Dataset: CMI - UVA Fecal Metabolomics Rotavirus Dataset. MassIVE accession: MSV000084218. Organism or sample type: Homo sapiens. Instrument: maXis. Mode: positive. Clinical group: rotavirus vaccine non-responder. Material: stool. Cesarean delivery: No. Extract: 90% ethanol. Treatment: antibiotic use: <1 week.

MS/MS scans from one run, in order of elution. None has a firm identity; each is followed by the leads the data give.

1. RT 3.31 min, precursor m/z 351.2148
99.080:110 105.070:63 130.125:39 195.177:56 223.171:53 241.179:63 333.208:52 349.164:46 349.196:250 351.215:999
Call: Tentative composition C18H32NaO5+. This scan alone may not settle the call.

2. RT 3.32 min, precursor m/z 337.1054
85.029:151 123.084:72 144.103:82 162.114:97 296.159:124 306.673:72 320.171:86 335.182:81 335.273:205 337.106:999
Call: Composition C18H18NaO5+; not identified further. This ion alone may not settle the call.

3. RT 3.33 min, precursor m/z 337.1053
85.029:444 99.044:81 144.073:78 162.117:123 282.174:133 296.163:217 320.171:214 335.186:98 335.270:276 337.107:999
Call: Tentative composition C18H18NaO5+. This ion alone may not settle the call.

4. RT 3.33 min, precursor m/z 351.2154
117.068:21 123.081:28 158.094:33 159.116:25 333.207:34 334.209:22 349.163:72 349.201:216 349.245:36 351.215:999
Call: Tentative composition C18H32NaO5+. This scan alone may not settle the call.

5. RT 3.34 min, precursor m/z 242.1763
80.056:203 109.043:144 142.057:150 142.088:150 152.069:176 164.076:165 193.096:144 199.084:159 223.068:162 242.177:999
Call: Composition C13H24NO3+; not identified further. This scan alone may not settle the call. Some main peaks are unassigned, so the spectrum may be mixed.

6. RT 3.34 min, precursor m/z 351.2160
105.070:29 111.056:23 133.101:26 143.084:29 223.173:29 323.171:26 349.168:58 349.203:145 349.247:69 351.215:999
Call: Tentative composition C18H32NaO5+. This scan alone may not settle the call.

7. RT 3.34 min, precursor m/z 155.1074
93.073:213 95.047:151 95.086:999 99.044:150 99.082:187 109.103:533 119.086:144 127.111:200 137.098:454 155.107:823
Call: Composition C9H15O2+; not identified further. This scan alone may not settle the call.

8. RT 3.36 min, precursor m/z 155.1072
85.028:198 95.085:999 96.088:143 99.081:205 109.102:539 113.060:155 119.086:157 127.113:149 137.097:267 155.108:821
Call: Mass differences fit H2O to 137.097, 2 H2O to 119.086, CH2O2 to 109.102, C2H4O2 to 95.085. Fragments with one fitting formula: 113.060 C6H9O2+, 109.102 C8H13+, 99.081 C6H11O+, 85.028 C4H5O2+. No formula scored well. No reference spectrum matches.

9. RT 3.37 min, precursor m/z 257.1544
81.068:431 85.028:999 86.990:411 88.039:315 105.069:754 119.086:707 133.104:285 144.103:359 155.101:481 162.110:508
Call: Composition C17H21O2+; not identified further. Some main peaks are unassigned, so the spectrum may be mixed.

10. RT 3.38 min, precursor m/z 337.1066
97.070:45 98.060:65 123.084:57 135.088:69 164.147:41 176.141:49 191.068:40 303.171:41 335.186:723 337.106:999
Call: Tentative composition C18H18NaO5+. This ion alone may not settle the call.

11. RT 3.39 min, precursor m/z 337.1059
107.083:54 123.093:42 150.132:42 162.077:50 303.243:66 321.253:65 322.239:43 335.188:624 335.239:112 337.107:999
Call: Tentative composition C18H18NaO5+. This ion alone may not settle the call.

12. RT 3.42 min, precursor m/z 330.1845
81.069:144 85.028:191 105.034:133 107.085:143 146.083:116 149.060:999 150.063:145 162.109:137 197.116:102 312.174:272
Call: Mass differences fit H2O to 312.174. Fragments with one fitting formula: 85.028 C4H5O2+. No formula scored well. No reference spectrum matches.

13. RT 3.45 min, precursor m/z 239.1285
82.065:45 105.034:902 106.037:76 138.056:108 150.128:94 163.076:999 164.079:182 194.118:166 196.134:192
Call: C13H19O4+; most likely C13H18O4 as [M+H]+. No structure assigned. This scan alone may not settle the call.
Peak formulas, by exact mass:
  105.034 = C7H5O+
  163.076 = C10H11O2+ (C3H8O2 lost)

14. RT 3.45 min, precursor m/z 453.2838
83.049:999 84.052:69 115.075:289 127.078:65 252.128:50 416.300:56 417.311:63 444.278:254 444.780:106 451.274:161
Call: Fragments with one fitting formula: 115.075 C6H11O2+, 83.049 C5H7O+. No formula scored well. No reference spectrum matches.

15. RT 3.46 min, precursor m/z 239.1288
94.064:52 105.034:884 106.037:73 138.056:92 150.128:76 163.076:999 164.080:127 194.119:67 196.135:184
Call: C13H19O4+; most likely C13H18O4 as [M+H]+. No structure assigned. This scan alone may not settle the call.
Peak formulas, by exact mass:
  105.034 = C7H5O+
  163.076 = C10H11O2+ (C3H8O2 lost)

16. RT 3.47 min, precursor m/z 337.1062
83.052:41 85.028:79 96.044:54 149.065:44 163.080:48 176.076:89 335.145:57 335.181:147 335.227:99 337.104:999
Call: Composition C18H18NaO5+; not identified further. This ion alone may not settle the call.

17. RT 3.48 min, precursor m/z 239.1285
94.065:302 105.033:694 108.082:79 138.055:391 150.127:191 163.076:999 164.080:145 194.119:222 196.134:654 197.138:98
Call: C13H19O4+; most likely C13H18O4 as [M+H]+. No structure assigned. Some main peaks are unassigned, so the spectrum may be mixed.

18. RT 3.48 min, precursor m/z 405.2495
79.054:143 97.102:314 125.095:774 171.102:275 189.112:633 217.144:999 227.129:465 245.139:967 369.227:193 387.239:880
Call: Tentative composition C20H37O8+.
Peak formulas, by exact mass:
  79.054 = C6H7+
  97.102 = C7H13+
  125.095 = C8H13O+
  171.102 = C9H15O3+
  189.112 = C9H17O4+
  217.144 = C11H21O4+
  245.139 = C12H21O5+
  369.227 = C20H33O6+ (2 H2O lost)
  387.239 = C20H35O7+ (H2O lost)

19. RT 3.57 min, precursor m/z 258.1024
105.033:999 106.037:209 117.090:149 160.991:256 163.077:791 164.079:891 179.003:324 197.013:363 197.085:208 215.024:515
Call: Reads as calcium adduct ion (CaC10H20NO4+).

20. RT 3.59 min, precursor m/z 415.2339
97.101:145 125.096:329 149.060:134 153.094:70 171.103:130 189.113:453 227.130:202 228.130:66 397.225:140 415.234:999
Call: Composition C21H35O8+; not identified further. This scan alone may not settle the call.
Peak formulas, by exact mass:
  97.101 = C7H13+
  125.096 = C8H13O+
  149.060 = C9H9O2+
  171.103 = C9H15O3+
  189.113 = C9H17O4+
  415.234 = precursor

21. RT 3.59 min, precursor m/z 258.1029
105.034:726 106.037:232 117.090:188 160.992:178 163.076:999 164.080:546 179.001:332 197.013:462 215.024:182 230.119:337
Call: No formula scored well. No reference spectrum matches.

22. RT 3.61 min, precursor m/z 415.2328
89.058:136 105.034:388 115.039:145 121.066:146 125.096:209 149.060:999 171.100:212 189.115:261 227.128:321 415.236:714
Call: Fragments with one fitting formula: 125.096 C8H13O+, 115.039 C5H7O3+. No formula scored well. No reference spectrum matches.

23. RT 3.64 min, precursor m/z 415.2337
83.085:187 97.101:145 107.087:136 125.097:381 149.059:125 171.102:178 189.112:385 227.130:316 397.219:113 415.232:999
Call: Tentative composition C21H35O8+.
Peak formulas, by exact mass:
  83.085 = C6H11+
  97.101 = C7H13+
  125.097 = C8H13O+
  149.059 = C9H9O2+
  171.102 = C9H15O3+
  189.112 = C9H17O4+
  415.232 = precursor

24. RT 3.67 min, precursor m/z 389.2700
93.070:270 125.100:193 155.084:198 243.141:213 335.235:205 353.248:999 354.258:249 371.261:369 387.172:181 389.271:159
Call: C24H37O4+; most likely C24H36O4 as [M+H]+. No structure assigned.

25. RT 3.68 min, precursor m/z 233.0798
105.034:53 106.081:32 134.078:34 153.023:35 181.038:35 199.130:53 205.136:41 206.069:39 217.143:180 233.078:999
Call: Tentative composition C11H14NaO4+. This scan alone may not settle the call.

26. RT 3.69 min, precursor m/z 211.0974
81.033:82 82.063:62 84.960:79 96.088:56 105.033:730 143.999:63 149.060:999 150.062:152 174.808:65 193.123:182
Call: C11H15O4+; most likely C11H14O4 as [M+H]+. No structure assigned.

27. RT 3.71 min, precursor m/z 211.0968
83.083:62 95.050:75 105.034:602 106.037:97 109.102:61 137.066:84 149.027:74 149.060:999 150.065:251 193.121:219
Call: C11H15O4+; most likely C11H14O4 as [M+H]+. No structure assigned. This scan alone may not settle the call.
Candidates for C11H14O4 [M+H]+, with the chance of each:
  2-(2-Hydroxyethoxy)ethyl benzoate, O=C(OCCOCCO)c1ccccc1 0.32
  2-(methoxymethoxy)ethyl benzoate, COCOCCOC(=O)c1ccccc1 0.17
  none of these 0.51
Peak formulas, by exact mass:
  95.050 = C6H7O+
  105.034 = C7H5O+
  149.060 = C9H9O2+ (C2H6O2 lost)

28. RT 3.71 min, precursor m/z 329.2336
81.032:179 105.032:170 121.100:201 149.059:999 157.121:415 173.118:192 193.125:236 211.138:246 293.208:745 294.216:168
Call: Tentative composition C18H33O5+.

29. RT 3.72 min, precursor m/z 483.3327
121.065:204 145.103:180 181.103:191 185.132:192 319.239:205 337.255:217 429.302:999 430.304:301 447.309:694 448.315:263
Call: Tentative composition C27H47O7+.

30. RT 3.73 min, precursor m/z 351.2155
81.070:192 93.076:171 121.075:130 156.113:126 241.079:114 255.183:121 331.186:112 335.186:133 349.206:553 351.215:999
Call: Tentative composition C18H32NaO5+. This ion alone may not settle the call.

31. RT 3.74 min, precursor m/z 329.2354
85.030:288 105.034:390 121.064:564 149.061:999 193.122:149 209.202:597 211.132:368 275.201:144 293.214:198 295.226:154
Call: Mass differences fit 2 H2O to 293.214. No formula scored well. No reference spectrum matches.

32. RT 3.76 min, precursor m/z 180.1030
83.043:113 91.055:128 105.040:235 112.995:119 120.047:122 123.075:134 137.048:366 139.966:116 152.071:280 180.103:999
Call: Tentative composition C10H14NO2+.

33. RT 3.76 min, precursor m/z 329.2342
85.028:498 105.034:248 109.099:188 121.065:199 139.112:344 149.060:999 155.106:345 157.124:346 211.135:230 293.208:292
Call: Tentative composition C18H33O5+. This scan alone may not settle the call.
Peak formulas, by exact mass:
  85.028 = C4H5O2+
  105.034 = C7H5O+
  121.065 = C8H9O+
  139.112 = C9H15O+
  149.060 = C9H9O2+
  155.106 = C9H15O2+

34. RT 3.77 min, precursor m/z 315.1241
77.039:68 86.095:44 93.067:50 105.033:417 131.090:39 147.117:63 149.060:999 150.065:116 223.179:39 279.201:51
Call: Tentatively Diethylene glycol dibenzoate, O=C(OCCOCCOC(=O)c1ccccc1)c1ccccc1 (C18H18O5, [M+H]+).
Candidates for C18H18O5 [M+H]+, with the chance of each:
  Diethylene glycol dibenzoate, O=C(OCCOCCOC(=O)c1ccccc1)c1ccccc1 0.52
  none of these 0.48
Peak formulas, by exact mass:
  77.039 = C6H5+
  105.033 = C7H5O+
  147.117 = C11H15+
  149.060 = C9H9O2+
